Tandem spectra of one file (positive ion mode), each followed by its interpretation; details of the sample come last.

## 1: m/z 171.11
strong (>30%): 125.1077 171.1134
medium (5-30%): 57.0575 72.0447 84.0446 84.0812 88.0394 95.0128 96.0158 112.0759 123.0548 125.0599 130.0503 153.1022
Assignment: No confident formula. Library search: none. Retention 433 s.

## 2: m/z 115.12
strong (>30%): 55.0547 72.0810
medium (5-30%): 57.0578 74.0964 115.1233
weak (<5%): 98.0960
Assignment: No confident formula. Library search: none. Retention 435 s.

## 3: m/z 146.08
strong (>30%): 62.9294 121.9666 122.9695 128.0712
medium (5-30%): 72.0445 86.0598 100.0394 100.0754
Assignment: Fragments with one fitting formula: 128.0712 C6H10NO2+, 100.0754 C5H10NO+, 100.0394 C4H6NO2+, 86.0598 C4H8NO+, 72.0445 C3H6NO+. No confident formula. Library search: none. Retention 436 s.

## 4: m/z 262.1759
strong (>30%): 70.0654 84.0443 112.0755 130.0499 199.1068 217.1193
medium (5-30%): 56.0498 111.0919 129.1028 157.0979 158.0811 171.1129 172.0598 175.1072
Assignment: Fragments with one fitting formula: 171.1129 C8H15N2O2+, 158.0811 C7H12NO3+, 130.0499 C5H8NO3+, 129.1028 C6H13N2O+, 112.0755 C6H10NO+, 111.0919 C6H11N2+, 84.0443 C4H6NO+, 70.0654 C4H8N+. Commonly read as 84.0443 (glutamate or glutamine fragment), 70.0654 (proline immonium), though other structures fit. No confident formula. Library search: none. Retention 437 s.

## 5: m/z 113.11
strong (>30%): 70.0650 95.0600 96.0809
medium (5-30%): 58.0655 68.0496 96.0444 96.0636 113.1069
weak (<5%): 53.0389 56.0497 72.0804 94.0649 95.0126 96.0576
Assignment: No confident formula. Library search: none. Retention 437 s.

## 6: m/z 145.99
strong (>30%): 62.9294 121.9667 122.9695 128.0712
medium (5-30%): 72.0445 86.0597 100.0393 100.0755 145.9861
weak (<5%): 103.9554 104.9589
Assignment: Likely inorganic or metal-containing ion. (p = 0.80). Retention 437 s.

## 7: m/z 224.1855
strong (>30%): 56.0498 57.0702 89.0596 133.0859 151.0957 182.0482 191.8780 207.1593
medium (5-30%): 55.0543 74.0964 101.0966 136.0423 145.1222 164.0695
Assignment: Fragments with one fitting formula: 74.0964 C4H12N+. No confident formula. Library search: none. Retention 439 s.

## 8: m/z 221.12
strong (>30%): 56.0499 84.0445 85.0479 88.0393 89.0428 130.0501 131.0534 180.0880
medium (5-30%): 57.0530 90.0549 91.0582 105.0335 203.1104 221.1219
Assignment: No confident formula. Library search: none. Retention 439 s.

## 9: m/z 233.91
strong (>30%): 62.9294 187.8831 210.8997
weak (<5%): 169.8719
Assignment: Likely inorganic or metal-containing ion. (p = 0.80). Retention 440 s.

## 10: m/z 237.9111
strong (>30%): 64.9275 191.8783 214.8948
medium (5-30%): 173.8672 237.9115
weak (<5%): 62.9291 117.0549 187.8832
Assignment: Likely inorganic or metal-containing ion. (p = 0.80). Retention 440 s.

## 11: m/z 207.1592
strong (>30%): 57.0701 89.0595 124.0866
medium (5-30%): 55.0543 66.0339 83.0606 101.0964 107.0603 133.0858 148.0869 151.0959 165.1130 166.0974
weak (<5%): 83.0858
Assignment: Fragments with one fitting formula: 148.0869 C8H10N3+, 133.0858 C6H13O3+, 124.0866 C6H10N3+, 101.0964 C6H13O+, 89.0595 C4H9O2+, 83.0606 C4H7N2+, 66.0339 C4H4N+, 57.0701 C4H9+. Commonly read as 133.0858 (polyethylene glycol unit), 89.0595 (polyethylene glycol unit), though other structures fit. No confident formula. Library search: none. Retention 440 s.

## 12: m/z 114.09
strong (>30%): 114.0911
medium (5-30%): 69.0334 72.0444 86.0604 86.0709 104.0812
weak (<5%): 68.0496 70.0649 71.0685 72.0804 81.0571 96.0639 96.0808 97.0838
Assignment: Fragments with one fitting formula: 96.0808 C6H10N+, 86.0709 C3H8N3+, 86.0604 C4H8NO+, 72.0804 C4H10N+, 72.0444 C3H6NO+, 70.0649 C4H8N+, 69.0334 C4H5O+, 68.0496 C4H6N+. Commonly read as 70.0649 (proline immonium), though other structures fit. No confident formula. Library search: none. Retention 440 s.

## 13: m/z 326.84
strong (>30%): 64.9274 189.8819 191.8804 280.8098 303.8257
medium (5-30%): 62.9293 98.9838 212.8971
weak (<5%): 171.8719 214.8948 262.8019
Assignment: Likely inorganic or metal-containing ion. (p = 0.80). Retention 442 s.

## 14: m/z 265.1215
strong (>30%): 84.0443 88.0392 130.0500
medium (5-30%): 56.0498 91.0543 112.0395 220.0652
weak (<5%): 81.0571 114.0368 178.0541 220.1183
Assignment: Fragments with one fitting formula: 130.0500 C5H8NO3+, 91.0543 C7H7+, 88.0392 C3H6NO2+, 84.0443 C4H6NO+, 56.0498 C3H6N+. Commonly read as 84.0443 (glutamate or glutamine fragment), though other structures fit. No confident formula. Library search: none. Retention 443 s.

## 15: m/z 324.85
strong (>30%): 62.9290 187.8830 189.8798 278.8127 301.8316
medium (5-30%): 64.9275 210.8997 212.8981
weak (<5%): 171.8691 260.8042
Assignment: Likely inorganic or metal-containing ion. (p = 0.80). Retention 443 s.

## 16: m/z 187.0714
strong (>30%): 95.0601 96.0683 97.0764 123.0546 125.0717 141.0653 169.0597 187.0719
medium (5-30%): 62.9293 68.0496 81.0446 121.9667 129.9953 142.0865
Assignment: Fragments with one fitting formula: 141.0653 C6H9N2O2+, 97.0764 C5H9N2+, 95.0601 C5H7N2+, 81.0446 C4H5N2+, 68.0496 C4H6N+. No confident formula. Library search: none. Retention 444 s.

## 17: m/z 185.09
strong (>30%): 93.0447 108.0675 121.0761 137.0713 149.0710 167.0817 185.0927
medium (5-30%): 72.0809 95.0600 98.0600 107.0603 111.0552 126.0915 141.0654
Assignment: Fragments with one fitting formula: 141.0654 C6H9N2O2+, 111.0552 C5H7N2O+, 107.0603 C6H7N2+, 95.0600 C5H7N2+, 72.0809 C4H10N+. No confident formula. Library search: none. Retention 445 s.

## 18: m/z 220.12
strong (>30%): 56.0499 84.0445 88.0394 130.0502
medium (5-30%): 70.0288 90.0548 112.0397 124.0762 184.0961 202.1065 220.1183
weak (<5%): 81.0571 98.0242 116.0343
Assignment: Fragments with one fitting formula: 130.0502 C5H8NO3+, 88.0394 C3H6NO2+, 84.0445 C4H6NO+, 70.0288 C3H4NO+, 56.0499 C3H6N+. Commonly read as 84.0445 (glutamate or glutamine fragment), though other structures fit. No confident formula. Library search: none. Retention 447 s.

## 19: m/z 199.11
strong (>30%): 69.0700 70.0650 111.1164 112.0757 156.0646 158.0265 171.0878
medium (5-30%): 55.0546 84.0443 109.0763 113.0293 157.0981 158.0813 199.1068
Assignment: Fragments with one fitting formula: 111.1164 C8H15+, 109.0763 C6H9N2+, 69.0700 C5H9+, 55.0546 C4H7+. No confident formula. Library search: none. Retention 447 s.

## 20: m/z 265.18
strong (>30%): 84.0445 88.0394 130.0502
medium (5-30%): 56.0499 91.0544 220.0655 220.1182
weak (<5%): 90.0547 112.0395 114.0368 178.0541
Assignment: Fragments with one fitting formula: 91.0544 C7H7+, 56.0499 C3H6N+. No confident formula. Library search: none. Retention 447 s.

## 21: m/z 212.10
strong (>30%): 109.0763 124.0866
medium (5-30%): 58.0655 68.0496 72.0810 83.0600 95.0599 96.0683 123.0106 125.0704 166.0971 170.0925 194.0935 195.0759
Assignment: Fragments with one fitting formula: 170.0925 C7H12N3O2+, 83.0600 C4H7N2+, 72.0810 C4H10N+, 68.0496 C4H6N+, 58.0655 C3H8N+. No confident formula. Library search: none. Retention 448 s.

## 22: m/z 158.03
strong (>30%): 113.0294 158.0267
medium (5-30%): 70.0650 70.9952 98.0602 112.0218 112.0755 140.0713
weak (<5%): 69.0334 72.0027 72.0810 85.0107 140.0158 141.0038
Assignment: No confident formula. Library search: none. Retention 448 s.

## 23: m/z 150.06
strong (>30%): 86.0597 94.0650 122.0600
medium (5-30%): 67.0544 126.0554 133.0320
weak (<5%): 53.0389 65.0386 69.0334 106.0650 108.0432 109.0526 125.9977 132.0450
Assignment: Fragments with one fitting formula: 86.0597 C4H8NO+. No confident formula. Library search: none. Retention 448 s.

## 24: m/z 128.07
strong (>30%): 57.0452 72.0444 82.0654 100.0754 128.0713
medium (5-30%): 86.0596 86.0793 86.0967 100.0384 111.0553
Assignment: Fragments with one fitting formula: 100.0754 C5H10NO+, 86.0596 C4H8NO+, 82.0654 C5H8N+, 72.0444 C3H6NO+, 57.0452 C2H5N2+. No confident formula. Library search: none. Retention 449 s.

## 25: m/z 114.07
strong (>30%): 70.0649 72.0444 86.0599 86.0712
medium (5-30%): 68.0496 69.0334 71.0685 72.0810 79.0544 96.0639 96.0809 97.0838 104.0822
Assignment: No confident formula. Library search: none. Retention 449 s.

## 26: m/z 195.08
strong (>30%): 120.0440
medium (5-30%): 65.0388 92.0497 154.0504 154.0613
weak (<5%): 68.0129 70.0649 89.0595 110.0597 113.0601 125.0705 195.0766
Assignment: Fragments with one fitting formula: 65.0388 C5H5+. No confident formula. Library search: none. Retention 450 s.

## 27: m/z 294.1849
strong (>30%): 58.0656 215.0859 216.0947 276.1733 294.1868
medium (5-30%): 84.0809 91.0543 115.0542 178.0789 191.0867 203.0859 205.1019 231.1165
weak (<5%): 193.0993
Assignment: Fragments with one fitting formula: 115.0542 C9H7+, 91.0543 C7H7+, 84.0809 C5H10N+, 58.0656 C3H8N+. No confident formula. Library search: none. Retention 450 s.

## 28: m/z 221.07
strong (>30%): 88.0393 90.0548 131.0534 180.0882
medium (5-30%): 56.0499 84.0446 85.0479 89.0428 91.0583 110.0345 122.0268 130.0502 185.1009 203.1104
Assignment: Fragments with one fitting formula: 130.0502 C5H8NO3+, 90.0548 C3H8NO2+, 88.0393 C3H6NO2+, 84.0446 C4H6NO+, 56.0499 C3H6N+. Commonly read as 84.0446 (glutamate or glutamine fragment), though other structures fit. No confident formula. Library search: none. Retention 451 s.

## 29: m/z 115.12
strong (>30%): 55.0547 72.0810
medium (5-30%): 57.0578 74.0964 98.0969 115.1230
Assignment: No confident formula. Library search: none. Retention 452 s.

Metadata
Species: Homo sapiens
MS platform: Q Exactive
Sample: smoking: NonSmoker; material: urine; clinical group: resistant hypertension patients; method: pHILIC, Q Exactive, positive mode MS/MS; extract: chloroform/methanol/water (1:3:1)
Title: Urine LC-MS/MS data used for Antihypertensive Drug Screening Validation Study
Tags: urine, drug screening, metabolomics, antihypertensives, human, metabolism
MassIVE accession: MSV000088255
